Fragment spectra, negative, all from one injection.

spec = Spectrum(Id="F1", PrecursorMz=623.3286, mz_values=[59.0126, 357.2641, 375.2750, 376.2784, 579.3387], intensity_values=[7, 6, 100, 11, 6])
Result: Ion C29H51O14-, likely [M-H]- of C29H52O14; structure open. (p = 0.82). Energy setting: 27.5.
Peak assignments: 357.2641 = C20H37O5- | 375.2750 = C20H39O6- | 579.3387 = C28H51O12- (loss of CO2)

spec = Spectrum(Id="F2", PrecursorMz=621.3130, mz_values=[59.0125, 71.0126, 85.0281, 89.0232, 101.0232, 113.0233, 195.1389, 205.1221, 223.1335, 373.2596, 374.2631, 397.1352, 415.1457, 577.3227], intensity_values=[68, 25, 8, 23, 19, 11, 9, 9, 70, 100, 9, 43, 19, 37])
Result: Best ion formula, uncertain: C29H49O14-. (p = 0.63). Energy setting: 27.5.
Peak assignments: 195.1389 = C12H19O2- | 223.1335 = C13H19O3- | 373.2596 = C20H37O6- | 397.1352 = C15H25O12- | 415.1457 = C15H27O13- | 577.3227 = C28H49O12- (loss of CO2)

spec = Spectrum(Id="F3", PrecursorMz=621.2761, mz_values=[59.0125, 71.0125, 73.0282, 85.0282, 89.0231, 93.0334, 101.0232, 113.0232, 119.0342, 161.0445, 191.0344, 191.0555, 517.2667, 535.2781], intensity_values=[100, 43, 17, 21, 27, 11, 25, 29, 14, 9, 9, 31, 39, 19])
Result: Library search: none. Formula: undetermined. Precursor loses C3H2O3 to 535.2781. Energy setting: 27.5.

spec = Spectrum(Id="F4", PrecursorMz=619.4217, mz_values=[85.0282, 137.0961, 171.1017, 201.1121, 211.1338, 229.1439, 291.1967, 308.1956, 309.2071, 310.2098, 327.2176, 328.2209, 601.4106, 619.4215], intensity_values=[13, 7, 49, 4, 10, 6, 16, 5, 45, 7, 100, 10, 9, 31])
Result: Best ion formula, uncertain: C36H59O8-. (p = 0.70). Energy setting: 27.5.
Peak assignments: 211.1338 = C12H19O3- | 229.1439 = C12H21O4- | 291.1967 = C18H27O3- | 309.2071 = C18H29O4- | 327.2176 = C18H31O5- | 601.4106 = C36H57O7- (loss of H2O) | 619.4215 = C36H59O8- (precursor)

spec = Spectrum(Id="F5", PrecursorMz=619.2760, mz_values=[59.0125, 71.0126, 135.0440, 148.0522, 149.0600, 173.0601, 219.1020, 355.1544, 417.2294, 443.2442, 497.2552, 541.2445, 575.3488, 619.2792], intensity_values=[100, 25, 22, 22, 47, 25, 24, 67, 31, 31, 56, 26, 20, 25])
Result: The ion is C32H43O12-. Energy setting: 27.5.

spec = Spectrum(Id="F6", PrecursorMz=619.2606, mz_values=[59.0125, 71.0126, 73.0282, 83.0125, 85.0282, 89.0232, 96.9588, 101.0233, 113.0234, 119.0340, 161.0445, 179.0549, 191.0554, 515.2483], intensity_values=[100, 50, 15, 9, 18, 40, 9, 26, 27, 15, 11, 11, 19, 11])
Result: Best ion formula, uncertain: C28H43O15-. The call may need more than this one scan. Energy setting: 27.5.

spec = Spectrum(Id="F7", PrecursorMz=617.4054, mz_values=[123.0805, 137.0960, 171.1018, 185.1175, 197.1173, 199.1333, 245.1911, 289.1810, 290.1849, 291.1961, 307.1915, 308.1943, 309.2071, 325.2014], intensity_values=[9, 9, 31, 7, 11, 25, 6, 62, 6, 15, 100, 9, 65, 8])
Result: Best ion formula, uncertain: C36H57O8-. (p = 0.81). Energy setting: 27.5.
Peak assignments: 245.1911 = C17H25O- | 289.1810 = C18H25O3- | 291.1961 = C18H27O3- | 307.1915 = C18H27O4- | 309.2071 = C18H29O4-

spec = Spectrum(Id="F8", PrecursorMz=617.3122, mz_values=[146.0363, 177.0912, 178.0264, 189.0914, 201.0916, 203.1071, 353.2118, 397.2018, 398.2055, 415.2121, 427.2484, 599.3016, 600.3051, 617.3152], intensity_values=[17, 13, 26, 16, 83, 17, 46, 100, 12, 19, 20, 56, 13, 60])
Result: Best ion formula, uncertain: C37H45O8-. (p = 0.57). Energy setting: 27.5.
Peak assignments: 189.0914 = C12H13O2- | 201.0916 = C13H13O2- | 203.1071 = C13H15O2- | 353.2118 = C23H29O3- | 397.2018 = C24H29O5- | 415.2121 = C24H31O6- | 427.2484 = C26H35O5- (loss of C11H10O3) | 599.3016 = C37H43O7- (loss of H2O) | 617.3152 = C37H45O8- (precursor)

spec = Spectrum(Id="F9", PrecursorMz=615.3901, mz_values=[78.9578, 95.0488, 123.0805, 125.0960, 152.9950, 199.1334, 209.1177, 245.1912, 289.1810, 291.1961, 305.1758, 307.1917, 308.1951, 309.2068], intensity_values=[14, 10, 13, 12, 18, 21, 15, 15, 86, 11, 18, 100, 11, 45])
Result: Best ion formula, uncertain: C36H55O8-. (p = 0.81). Energy setting: 27.5.
Peak assignments: 199.1334 = C11H19O3- | 209.1177 = C12H17O3- | 245.1912 = C17H25O- | 289.1810 = C18H25O3- | 291.1961 = C18H27O3- | 305.1758 = C18H25O4- | 307.1917 = C18H27O4- | 309.2068 = C18H29O4-

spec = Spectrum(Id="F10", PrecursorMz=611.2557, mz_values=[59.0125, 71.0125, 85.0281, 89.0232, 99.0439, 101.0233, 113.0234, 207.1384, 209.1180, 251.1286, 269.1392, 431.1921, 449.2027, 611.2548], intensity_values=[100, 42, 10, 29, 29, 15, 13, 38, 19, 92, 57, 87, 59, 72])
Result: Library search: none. Formula: undetermined. Precursor loses C6H10O5 to 449.2027, C6H12O6 to 431.1921. Energy setting: 27.5.

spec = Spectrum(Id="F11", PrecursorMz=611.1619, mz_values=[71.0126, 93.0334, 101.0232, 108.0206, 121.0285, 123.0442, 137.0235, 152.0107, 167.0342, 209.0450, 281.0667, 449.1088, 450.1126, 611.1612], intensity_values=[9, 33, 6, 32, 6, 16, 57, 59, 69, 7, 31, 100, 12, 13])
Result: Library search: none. Formula: undetermined. Precursor loses C6H10O5 to 449.1088. Low-mass fragments fit 108.0206 C4H2N3O-. Energy setting: 27.5.

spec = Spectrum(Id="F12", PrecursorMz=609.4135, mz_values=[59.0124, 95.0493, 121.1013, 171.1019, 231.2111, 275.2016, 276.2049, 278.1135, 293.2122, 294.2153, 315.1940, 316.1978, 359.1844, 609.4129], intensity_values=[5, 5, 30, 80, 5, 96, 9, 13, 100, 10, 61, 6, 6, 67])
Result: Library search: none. Formula: undetermined. Energy setting: 27.5.

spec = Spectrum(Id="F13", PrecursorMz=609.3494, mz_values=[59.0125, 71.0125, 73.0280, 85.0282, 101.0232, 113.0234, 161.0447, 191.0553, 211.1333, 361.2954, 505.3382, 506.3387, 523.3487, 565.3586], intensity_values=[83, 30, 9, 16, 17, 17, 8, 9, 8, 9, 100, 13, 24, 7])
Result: Best ion formula, uncertain: C29H53O13-. The call may need more than this one scan. Energy setting: 27.5.

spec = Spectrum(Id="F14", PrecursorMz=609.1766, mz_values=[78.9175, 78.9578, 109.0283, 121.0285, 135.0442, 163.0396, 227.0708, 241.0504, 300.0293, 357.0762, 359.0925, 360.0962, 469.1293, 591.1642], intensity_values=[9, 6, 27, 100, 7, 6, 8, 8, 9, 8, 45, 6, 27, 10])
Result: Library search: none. Candidate ion formulas, none certain: C29H30N4O9P- (score 0.10, explains 89%). Energy setting: 27.5.

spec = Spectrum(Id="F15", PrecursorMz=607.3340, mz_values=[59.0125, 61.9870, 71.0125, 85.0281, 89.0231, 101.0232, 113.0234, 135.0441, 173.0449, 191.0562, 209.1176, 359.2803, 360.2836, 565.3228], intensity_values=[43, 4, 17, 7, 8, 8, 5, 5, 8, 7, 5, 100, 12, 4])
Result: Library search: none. Candidate ion formulas, none certain: C30H47N4O9- (score 0.08, explains 90%). Energy setting: 27.5.

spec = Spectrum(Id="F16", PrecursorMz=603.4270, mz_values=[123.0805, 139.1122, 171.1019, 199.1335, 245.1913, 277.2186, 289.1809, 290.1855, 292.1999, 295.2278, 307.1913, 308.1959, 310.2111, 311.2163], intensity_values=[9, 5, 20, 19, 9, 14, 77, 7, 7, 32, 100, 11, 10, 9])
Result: Best ion formula, uncertain: C36H59O7-. (p = 0.76). Energy setting: 27.5.
Peak assignments: 139.1122 = C9H15O- | 199.1335 = C11H19O3- | 245.1913 = C17H25O- | 277.2186 = C18H29O2- | 289.1809 = C18H25O3- | 295.2278 = C18H31O3- | 307.1913 = C18H27O4-

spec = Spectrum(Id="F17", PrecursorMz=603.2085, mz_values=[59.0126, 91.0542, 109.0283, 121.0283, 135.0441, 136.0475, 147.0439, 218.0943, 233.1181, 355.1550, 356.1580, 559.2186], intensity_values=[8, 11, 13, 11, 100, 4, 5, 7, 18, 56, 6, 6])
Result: Ion C30H35O13-, likely [M-H]- of C30H36O13; structure open. Energy setting: 27.5.

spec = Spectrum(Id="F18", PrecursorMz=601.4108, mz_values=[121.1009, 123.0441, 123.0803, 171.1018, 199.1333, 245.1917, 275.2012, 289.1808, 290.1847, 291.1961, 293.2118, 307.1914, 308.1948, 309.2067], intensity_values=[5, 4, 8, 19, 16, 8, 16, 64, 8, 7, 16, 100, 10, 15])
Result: Best ion formula, uncertain: C36H57O7-. (p = 0.51). Energy setting: 27.5.
Peak assignments: 199.1333 = C11H19O3- | 245.1917 = C17H25O- | 275.2012 = C18H27O2- | 289.1808 = C18H25O3- | 291.1961 = C18H27O3- | 293.2118 = C18H29O3- | 307.1914 = C18H27O4- | 309.2067 = C18H29O4-

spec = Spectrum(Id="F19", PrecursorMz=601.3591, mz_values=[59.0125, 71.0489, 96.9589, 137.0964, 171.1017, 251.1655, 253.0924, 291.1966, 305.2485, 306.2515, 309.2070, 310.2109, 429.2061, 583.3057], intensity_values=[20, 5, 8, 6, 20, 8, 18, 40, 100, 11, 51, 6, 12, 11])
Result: Best ion formula, uncertain: C31H53O11-. (p = 0.88). Energy setting: 27.5.
Peak assignments: 251.1655 = C15H23O3- | 253.0924 = C9H17O8- | 291.1966 = C18H27O3- | 305.2485 = C20H33O2- | 309.2070 = C18H29O4-

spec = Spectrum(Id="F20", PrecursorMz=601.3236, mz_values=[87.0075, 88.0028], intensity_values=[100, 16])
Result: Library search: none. Candidate ion formulas, none certain: C31H45N4O8- (score 0.11, explains 72%). Energy setting: 27.5.

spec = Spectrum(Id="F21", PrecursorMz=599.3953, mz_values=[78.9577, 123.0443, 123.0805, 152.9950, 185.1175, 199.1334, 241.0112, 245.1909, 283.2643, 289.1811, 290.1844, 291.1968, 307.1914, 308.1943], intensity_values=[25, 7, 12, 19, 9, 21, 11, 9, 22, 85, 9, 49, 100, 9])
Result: Best ion formula, uncertain: C36H55O7-. (p = 0.78). Energy setting: 27.5.
Peak assignments: 199.1334 = C11H19O3- | 245.1909 = C17H25O- | 283.2643 = C18H35O2- | 289.1811 = C18H25O3- | 291.1968 = C18H27O3- | 307.1914 = C18H27O4-

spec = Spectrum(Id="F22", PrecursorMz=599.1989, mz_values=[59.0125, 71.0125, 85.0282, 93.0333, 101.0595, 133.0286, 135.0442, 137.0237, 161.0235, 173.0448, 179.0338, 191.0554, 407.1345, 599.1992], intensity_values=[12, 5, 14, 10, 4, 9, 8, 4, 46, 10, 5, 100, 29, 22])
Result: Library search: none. Candidate ion formulas, none certain: C28H31N4O11- (score 0.09, explains 97%). Energy setting: 27.5.

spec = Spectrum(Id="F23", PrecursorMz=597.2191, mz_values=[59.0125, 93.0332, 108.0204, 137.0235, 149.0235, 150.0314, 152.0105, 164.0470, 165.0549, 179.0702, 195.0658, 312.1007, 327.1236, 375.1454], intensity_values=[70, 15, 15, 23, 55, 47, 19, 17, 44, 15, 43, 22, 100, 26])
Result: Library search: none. Formula: undetermined. Low-mass fragments fit 150.0314 C6H4N3O2-, 108.0204 C4H2N3O-. Energy setting: 27.5.

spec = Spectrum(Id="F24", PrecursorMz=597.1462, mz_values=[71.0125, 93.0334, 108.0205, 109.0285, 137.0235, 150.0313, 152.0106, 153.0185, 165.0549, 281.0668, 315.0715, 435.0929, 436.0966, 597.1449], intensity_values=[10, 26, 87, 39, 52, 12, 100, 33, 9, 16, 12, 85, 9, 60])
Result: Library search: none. Formula: undetermined. Low-mass fragments fit 150.0313 C6H4N3O2-, 108.0205 C4H2N3O-. Energy setting: 27.5.

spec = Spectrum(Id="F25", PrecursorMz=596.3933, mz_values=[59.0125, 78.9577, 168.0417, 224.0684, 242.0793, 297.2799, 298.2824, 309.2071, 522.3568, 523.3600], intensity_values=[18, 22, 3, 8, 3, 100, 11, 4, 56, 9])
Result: Tentatively the lipid LPC 19:0 (C27H56NO7P, [M+CH3COO]-). (p = 0.62). Energy setting: 27.5.
Peak assignments: 297.2799 = C19H37O2- | 309.2071 = C18H29O4- | 522.3568 = C26H53NO7P- (loss of C3H6O2)

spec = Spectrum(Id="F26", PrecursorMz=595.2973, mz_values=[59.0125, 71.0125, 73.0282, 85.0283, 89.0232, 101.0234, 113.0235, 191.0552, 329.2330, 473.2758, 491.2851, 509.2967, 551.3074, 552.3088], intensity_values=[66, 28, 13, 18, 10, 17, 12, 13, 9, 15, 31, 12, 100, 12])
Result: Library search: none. Formula: undetermined. Precursor loses CO2 to 551.3074, C3H2O3 to 509.2967. Energy setting: 27.5.

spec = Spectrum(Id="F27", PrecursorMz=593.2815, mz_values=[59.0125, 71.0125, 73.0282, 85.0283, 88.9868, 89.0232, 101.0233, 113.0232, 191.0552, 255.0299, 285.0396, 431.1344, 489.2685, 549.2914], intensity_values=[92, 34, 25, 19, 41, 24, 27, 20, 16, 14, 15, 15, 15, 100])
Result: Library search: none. Formula: undetermined. Precursor loses CO2 to 549.2914. Energy setting: 27.5.

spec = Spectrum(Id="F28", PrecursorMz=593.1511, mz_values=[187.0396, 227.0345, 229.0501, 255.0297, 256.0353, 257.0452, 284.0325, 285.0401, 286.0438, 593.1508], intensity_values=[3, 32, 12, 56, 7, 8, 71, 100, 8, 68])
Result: [M-H]- of C27H30O15; a weak lead is kaempferol-3-O-rutinoside, CC1OC(OCC2OC(Oc3c(-c4ccc(O)cc4)oc4cc(O)cc(O)c4c3=O)C(O)C(O)C2O)C(O)C(O)C1O or something close to it. Class: Flavonoids. (p = 0.67). Energy setting: 27.5.
Possible structures for C27H30O15 [M-H]- (probability): 67% kaempferol-3-O-rutinoside, CC1OC(OCC2OC(Oc3c(-c4ccc(O)cc4)oc4cc(O)cc(O)c4c3=O)C(O)C(O)C2O)C(O)C(O)C1O | 3% Kaempferol-3-O-glucoside-3''-rhamnoside, CC1OC(OC2C(O)C(CO)OC(Oc3c(-c4ccc(O)cc4)oc4cc(O)cc(O)c4c3=O)C2O)C(O)C(O)C1O | 3% Kaempferol-7-O-neohesperidoside, CC1OC(OC2C(Oc3c(-c4ccc(O)cc4)oc4cc(O)cc(O)c4c3=O)OC(CO)C(O)C2O)C(O)C(O)C1O | 27% not listed
Peak assignments: 227.0345 = C13H7O4- | 229.0501 = C13H9O4- | 257.0452 = C14H9O5- | 284.0325 = C15H8O6-• | 285.0401 = C15H9O6- | 593.1508 = C27H29O15- (precursor)

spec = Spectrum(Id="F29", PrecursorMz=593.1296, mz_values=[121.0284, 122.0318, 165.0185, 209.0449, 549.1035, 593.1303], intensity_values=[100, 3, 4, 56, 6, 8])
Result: Ion C30H25O13-, likely [M-H]- of C30H26O13; structure open. Energy setting: 27.5.

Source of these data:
Source given for the study: Morus alba
Mass spectrometer: Q Exactive
Project: Reference metabolome of Morus alba, several tissues, redundant spectra removed
